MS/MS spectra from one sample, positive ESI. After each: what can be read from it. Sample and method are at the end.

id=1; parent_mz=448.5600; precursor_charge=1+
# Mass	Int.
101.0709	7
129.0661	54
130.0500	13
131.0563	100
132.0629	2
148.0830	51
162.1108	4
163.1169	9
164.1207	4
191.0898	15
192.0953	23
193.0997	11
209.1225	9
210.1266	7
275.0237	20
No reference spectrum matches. No formula scored well. Small ions: 130.0500 C5H8NO3+, 129.0661 C5H9N2O2+, 101.0709 C4H9N2O+. Eluted at 6.9 min.

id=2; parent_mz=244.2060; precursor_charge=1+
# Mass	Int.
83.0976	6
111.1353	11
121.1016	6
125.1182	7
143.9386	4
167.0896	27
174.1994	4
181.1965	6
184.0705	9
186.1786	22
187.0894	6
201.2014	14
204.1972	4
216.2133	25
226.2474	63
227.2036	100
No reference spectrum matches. No formula scored well. Mass differences fit HNCO to 201.2014. Small ions: 121.1016 C9H13+. Eluted at 7.6 min.

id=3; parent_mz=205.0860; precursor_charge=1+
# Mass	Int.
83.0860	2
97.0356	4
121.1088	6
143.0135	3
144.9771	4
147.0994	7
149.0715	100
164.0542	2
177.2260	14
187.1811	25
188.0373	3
Tentative composition C12H13O3+. A better scan would help confirm this. Some main peaks are unassigned, so the spectrum may be mixed. Eluted at 7.6 min.

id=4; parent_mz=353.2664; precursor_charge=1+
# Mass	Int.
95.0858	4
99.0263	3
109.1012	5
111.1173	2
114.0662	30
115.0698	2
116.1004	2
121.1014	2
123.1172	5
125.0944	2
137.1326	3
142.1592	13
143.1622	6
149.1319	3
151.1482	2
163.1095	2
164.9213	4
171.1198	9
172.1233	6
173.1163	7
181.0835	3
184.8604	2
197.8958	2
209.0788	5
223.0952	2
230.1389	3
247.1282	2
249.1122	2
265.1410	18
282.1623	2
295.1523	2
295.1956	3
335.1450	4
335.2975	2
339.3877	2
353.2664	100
Tentative composition C19H38NaO4+. This ion alone may not settle the call. Eluted at 9.7 min.

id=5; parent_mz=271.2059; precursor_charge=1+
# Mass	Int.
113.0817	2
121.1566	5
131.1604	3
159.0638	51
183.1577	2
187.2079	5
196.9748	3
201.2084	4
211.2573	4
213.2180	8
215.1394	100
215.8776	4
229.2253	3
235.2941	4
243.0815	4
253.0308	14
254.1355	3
Composition C19H27O+; not identified further. A better scan would help confirm this. Some main peaks are unassigned, so the spectrum may be mixed. Eluted at 12.2 min.

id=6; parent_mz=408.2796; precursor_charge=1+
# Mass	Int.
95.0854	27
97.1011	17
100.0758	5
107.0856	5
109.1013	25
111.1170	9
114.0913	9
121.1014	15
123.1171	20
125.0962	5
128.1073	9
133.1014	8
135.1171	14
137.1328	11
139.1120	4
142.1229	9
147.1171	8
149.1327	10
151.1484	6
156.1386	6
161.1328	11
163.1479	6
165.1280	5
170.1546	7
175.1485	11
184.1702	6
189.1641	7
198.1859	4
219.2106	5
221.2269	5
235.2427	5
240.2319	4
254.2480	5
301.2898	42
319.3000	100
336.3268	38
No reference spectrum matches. No formula scored well. Small ions: 170.1546 C10H20NO+, 163.1479 C12H19+, 161.1328 C12H17+, 156.1386 C9H18NO+, 151.1484 C11H19+, 149.1327 C11H17+, 147.1171 C11H15+, 142.1229 C8H16NO+, 137.1328 C10H17+, 135.1171 C10H15+, 133.1014 C10H13+, 128.1073 C7H14NO+, 123.1171 C9H15+, 121.1014 C9H13+, 114.0913 C6H12NO+, 111.1170 C8H15+, 109.1013 C8H13+, 100.0758 C5H10NO+, 97.1011 C7H13+, 95.0854 C7H11+. Eluted at 12.8 min.

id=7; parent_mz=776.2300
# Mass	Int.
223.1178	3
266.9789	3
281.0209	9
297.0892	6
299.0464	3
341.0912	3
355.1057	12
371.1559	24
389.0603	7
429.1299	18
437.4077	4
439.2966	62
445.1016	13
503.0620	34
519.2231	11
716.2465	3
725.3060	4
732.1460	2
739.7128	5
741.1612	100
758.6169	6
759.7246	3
Likely siloxane background ion. A better scan would help confirm this. Eluted at 13.8 min.

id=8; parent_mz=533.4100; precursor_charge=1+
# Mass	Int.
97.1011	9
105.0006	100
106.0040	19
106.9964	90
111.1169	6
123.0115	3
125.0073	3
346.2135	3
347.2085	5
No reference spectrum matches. No formula scored well. Small ions: 111.1169 C8H15+, 97.1011 C7H13+. Eluted at 16.4 min.

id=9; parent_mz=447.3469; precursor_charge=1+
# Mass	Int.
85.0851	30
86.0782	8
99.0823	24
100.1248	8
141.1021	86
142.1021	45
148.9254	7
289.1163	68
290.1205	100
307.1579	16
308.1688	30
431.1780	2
Tentative composition C28H47O4+. A better scan would help confirm this. Some main peaks are unassigned, so the spectrum may be mixed. Eluted at 16.9 min.

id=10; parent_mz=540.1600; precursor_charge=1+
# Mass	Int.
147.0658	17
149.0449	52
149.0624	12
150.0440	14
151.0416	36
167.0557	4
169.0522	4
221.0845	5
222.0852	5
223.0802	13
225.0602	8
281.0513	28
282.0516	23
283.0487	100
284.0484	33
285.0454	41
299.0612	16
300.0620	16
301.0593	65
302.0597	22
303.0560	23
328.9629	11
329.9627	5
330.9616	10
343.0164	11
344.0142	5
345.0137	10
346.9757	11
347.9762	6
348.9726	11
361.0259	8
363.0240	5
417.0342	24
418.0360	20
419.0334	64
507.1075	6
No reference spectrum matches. No formula scored well. Small ions: 149.0449 C5H9O5+, 147.0658 C6H11O4+. Eluted at 18.6 min.

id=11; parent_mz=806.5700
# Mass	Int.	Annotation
146.9820	43	C2H5NaO4P+
491.2544	3
601.5201	25	C39H69O4+
623.5015	100
747.4952	46	C41H73NaO8P+
806.5687	25	C44H82NNaO8P+ precursor
Likely the lipid PC 36:3 (C44H82NO8P, [M+Na]+). Eluted at 19.4 min.

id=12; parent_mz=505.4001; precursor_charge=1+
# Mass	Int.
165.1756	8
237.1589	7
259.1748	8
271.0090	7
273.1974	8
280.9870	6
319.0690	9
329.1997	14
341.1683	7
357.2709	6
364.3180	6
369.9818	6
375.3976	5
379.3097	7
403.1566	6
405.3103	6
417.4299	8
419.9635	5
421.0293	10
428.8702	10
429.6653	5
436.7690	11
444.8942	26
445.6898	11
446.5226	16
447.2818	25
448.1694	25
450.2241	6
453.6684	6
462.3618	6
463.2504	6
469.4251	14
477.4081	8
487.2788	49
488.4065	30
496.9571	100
Tentative composition C30H53N2O4+. A better scan would help confirm this. Eluted at 19.7 min.

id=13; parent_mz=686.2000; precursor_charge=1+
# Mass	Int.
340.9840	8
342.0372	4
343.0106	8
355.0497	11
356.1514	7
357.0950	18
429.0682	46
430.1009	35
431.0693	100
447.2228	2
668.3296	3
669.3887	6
Likely siloxane background ion. A better scan would help confirm this. Eluted at 21.8 min.

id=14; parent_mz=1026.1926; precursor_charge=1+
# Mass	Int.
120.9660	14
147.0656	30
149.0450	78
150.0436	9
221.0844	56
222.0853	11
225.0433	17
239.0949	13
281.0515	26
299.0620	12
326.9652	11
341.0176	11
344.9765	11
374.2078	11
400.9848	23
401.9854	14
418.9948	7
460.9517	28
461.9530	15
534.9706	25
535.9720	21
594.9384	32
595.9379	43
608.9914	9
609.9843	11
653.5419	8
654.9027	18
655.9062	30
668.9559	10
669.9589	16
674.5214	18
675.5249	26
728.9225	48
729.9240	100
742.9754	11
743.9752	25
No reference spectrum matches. No formula scored well. Small ions: 149.0450 C5H9O5+, 147.0656 C6H11O4+. Eluted at 22.6 min.

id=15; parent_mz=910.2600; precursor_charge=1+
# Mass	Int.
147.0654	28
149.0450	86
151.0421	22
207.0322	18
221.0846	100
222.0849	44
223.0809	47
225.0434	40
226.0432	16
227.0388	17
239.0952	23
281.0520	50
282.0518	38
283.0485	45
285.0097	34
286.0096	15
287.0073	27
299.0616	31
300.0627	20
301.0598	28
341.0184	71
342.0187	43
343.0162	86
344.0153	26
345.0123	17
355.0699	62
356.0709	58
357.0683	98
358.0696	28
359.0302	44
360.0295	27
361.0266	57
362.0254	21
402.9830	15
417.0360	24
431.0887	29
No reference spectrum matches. No formula scored well. Small ions: 149.0450 C5H9O5+, 147.0654 C6H11O4+. Eluted at 24.1 min.

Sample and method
Species: Homo sapiens
Instrument: LTQ Velos ETD
Preparation in this study: Modified Folch (MPLEx) extraction of 200 µL CSF; lipids reconstituted in methanol, CSH C18 UPLC, Velos-ETD Orbitrap, positive mode, HCD and CID fragmentation.
Clinical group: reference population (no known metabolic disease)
Method: lipidomics LC-MS/MS positive mode
Material: cerebrospinal fluid
Project: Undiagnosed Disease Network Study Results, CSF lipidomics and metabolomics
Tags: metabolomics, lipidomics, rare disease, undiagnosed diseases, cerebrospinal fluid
